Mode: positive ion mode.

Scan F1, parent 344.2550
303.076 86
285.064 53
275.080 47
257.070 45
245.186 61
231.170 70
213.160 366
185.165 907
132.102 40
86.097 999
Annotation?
Tentatively Val-Leu-Ile, CCC(C)C(NC(=O)C(CC(C)C)NC(=O)C(N)C(C)C)C(=O)O or a related isomer (C17H33N3O4, [M+H]+). Eluted at 418 s.
Assigned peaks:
245.186: C12H25N2O3+ (C5H9NO lost)
231.170: C11H23N2O3+
213.160: C11H21N2O2+
185.165: C10H21N2O+
132.102: C6H14NO2+
86.097: C5H12N+

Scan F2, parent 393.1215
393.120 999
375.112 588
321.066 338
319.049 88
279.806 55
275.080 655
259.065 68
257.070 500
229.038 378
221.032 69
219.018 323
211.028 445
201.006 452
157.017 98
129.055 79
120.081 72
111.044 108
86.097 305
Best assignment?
Neutral losses: H2O to 375.112. Small ions: 129.055 C6H9O3+, 120.081 C8H10N+, 111.044 C6H7O2+, 86.097 C5H12N+. Eluted at 419 s.

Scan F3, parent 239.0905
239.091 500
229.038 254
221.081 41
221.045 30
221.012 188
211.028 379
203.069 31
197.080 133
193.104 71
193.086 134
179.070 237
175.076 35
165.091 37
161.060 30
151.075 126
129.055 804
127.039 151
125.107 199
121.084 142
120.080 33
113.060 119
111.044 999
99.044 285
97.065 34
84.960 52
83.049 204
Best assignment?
Likely formula C12H14O5 ([M+H]+, ion C12H15O5+). Eluted at 420 s.
Ranked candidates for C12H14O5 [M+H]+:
4-(2,5-dimethyl-4-oxofuran-3-yl)oxy-2,5-dimethylfuran-3-one, CC1=C(OC2=C(C)OC(C)C2=O)C(=O)C(C)O1: 13%
CC1(OC2(C)CC=C(C=O)O2)CC=C(C=O)O1: 6%
not listed: 81%
Assigned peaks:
239.091: precursor
221.081: C12H13O4+ (H2O lost)
197.080: C10H13O4+ (C2H2O lost)
193.086: C11H13O3+ (CH2O2 lost)
179.070: C10H11O3+ (C2H4O2 lost)
151.075: C9H11O2+ (C3H4O3 lost)
129.055: C6H9O3+
127.039: C6H7O3+
113.060: C6H9O2+
111.044: C6H7O2+
99.044: C5H7O2+
83.049: C5H7O+

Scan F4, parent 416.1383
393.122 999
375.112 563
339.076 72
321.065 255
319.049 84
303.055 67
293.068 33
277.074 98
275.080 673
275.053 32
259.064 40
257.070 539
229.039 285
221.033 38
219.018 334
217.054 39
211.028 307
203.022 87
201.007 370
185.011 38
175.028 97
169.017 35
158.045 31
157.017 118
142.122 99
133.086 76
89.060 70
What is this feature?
Small ions: 133.086 C6H13O3+, 89.060 C4H9O2+. Eluted at 420 s.

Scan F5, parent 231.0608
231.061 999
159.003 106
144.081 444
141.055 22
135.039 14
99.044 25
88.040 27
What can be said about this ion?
Small ions: 99.044 C5H7O2+, 88.040 C3H6NO2+. Eluted at 421 s.

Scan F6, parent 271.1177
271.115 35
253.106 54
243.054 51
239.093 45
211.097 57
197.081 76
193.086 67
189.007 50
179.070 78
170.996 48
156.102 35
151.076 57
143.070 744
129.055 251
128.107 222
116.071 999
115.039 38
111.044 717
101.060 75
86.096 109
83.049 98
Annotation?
Small ions: 143.070 C7H11O3+, 128.107 C7H14NO+, 116.071 C5H10NO2+, 111.044 C6H7O2+, 86.096 C5H12N+, 83.049 C5H7O+. Eluted at 421 s.

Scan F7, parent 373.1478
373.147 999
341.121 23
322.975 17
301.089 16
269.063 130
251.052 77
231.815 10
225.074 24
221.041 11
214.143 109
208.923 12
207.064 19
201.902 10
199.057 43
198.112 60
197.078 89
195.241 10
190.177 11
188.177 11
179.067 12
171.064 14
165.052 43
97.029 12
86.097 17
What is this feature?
Best ion formula, uncertain: C16H22N4NaO5+. Eluted at 422 s.
Assigned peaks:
373.147: precursor
341.121: C15H18N4NaO4+ (CH4O lost)
251.052: C8H10N3NaO5+•
214.143: C11H20NO3+
199.057: C7H12NaO5+
198.112: C10H16NO3+
197.078: C8H14NaO4+
179.067: C8H12NaO3+
165.052: C7H10NaO3+
97.029: C5H5O2+
86.097: C5H12N+

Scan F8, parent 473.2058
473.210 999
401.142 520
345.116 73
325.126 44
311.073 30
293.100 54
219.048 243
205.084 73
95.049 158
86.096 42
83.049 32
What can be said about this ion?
Small ions: 95.049 C6H7O+, 86.096 C5H12N+, 83.049 C5H7O+. Eluted at 424 s.

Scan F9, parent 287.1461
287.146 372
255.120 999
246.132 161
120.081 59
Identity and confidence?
Neutral losses: CH4O to 255.120. Small ions: 120.081 C8H10N+. Eluted at 426 s.

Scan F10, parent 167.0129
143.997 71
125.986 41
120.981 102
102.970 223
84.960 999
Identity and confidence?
Reads as inorganic or metal-containing ion. Eluted at 427 s.

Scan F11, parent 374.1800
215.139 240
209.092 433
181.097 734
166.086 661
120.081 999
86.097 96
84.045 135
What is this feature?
Small ions: 120.081 C8H10N+, 86.097 C5H12N+, 84.045 C4H6NO+. Eluted at 429 s.

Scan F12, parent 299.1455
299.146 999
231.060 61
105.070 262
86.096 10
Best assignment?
Small ions: 105.070 C8H9+. Tentative formulas, best first: C10H23N2O8+ 0.25. Eluted at 430 s.

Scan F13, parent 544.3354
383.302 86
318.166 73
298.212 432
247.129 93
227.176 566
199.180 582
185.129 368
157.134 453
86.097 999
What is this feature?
Likely formula C25H45N5O8 ([M+H]+, ion C25H46N5O8+). Eluted at 430 s.
Ranked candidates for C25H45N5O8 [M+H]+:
CCC(CC)NC(=O)NC(C(=O)NC(C)C(=O)NC(CC(=O)O)C(=O)NC(CC(C)C)C(=O)O)C(C)(C)C: 9%
CCC(C)C(N)C(=O)NC(C)C(=O)NC(C(=O)NC(CC(C)C)C(=O)NC(CC(=O)O)C(=O)O)C(C)CC (in silico): 7%
CCC(C)C(N)C(=O)NC(C)C(=O)NC(C(=O)NC(C(=O)NC(CC(=O)O)C(=O)O)C(C)CC)C(C)CC (in silico): 5%
not listed: 79%
Assigned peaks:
383.302: C20H39N4O3+
318.166: C13H24N3O6+
298.212: C15H28N3O3+
247.129: C10H19N2O5+
227.176: C12H23N2O2+
199.180: C11H23N2O+
185.129: C9H17N2O2+
157.134: C8H17N2O+
86.097: C5H12N+

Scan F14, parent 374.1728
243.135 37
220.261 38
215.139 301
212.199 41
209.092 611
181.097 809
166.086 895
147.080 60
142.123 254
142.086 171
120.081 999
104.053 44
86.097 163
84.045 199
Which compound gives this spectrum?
Likely formula C19H23N3O5 ([M+H]+, ion C19H24N3O5+). Eluted at 431 s.
Ranked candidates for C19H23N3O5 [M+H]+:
O=C1CCC(C(=O)N2CCCC2C(=O)NC(Cc2ccccc2)C(=O)O)N1 (in silico): 12%
O=C1CCC(C(=O)NC(Cc2ccccc2)C(=O)N2CCCC2C(=O)O)N1: 5%
not listed: 83%
Assigned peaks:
215.139: C10H19N2O3+
209.092: C10H13N2O3+
181.097: C9H13N2O2+
166.086: C9H12NO2+
147.080: C10H11O+
142.123: C8H16NO+
142.086: C7H12NO2+
120.081: C8H10N+
86.097: C5H12N+
84.045: C4H6NO+

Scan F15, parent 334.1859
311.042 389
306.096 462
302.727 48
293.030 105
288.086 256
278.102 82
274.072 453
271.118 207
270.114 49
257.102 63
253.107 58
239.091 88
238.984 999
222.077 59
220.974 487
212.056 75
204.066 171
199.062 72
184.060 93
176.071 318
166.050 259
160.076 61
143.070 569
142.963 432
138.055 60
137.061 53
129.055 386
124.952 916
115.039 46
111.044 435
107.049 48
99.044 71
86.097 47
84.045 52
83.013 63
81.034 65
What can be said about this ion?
Probably not a sample metabolite as such: calcium adduct ion, CaC10H31N4O4Na+. Eluted at 433 s.

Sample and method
Organism: Serratia plymuthica
Instrument: Q-Exactive
Preparation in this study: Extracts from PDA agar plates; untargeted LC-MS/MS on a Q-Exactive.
Treatment: monoculture
Medium: PDA agar
Project: Fusarium - Serratia Interaction
